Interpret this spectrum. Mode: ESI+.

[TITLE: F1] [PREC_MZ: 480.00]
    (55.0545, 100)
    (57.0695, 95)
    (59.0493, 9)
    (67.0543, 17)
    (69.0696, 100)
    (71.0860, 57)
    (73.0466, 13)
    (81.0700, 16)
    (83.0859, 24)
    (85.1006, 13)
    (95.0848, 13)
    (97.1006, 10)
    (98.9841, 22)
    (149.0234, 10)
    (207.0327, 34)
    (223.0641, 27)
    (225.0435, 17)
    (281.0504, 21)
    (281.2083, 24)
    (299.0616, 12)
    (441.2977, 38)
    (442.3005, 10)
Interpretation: Small ions: 83.0859 C6H11+, 81.0700 C6H9+, 71.0860 C5H11+, 69.0696 C5H9+, 67.0543 C5H7+, 59.0493 C3H7O+, 57.0695 C4H9+, 55.0545 C4H7+. No confident formula. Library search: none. It comes off at 12.3 min.

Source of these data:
Source given for the study: Water
Run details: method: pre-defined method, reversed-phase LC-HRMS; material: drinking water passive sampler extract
